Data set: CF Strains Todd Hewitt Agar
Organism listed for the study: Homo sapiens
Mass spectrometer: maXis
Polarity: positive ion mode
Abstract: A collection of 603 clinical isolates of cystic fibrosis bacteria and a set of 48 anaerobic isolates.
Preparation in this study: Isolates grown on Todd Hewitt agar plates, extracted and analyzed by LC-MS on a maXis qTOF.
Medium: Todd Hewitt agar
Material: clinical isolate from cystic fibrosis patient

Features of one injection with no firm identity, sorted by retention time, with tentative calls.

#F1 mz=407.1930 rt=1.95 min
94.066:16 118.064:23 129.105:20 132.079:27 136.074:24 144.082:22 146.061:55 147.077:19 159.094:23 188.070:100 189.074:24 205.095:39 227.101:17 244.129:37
Best ion formula, uncertain: C19H27N4O6+. The call may need more than this one scan. Estimated probability 0.51.
Peak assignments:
244.129 = C10H18N3O4+ loss of C9H9NO2
227.101 = C10H15N2O4+ loss of C9H12N2O2
205.095 = C11H13N2O2+
188.070 = C11H10NO2+
146.061 = C9H8NO+
132.079 = C9H10N+
118.064 = C8H8N+

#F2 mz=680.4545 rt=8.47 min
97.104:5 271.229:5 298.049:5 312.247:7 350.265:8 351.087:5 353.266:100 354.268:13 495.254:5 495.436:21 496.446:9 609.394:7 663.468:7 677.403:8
Best ion formula, uncertain: C34H67NO10P+. A better scan would help confirm this. Estimated probability 0.71.
Peak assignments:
609.394 = C34H58O7P+ loss of H9NO3
495.436 = C31H59O4+ loss of C3H8NO6P
353.266 = C21H37O4+

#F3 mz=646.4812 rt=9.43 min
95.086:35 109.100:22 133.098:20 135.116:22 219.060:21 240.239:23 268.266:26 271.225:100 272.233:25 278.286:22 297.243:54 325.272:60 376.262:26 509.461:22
Small ions: 135.116 C10H15+, 95.086 C7H11+. Formula: undetermined. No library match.

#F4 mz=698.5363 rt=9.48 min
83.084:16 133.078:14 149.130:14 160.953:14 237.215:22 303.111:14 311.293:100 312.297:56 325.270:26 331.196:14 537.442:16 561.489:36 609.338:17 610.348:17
Best ion formula, uncertain: C36H76NO11+. A better scan would help confirm this.

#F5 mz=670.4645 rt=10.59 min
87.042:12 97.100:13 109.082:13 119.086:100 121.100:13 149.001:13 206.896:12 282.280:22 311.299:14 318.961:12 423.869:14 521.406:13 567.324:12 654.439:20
Small ions: 119.086 C9H11+, 97.100 C7H13+. Formula: undetermined. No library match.

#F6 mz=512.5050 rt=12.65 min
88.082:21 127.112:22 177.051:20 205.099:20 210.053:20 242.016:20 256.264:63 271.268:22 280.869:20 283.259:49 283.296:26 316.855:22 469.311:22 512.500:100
Best ion formula, uncertain: C32H66NO3+. Some main peaks are unassigned, so the spectrum may be mixed.
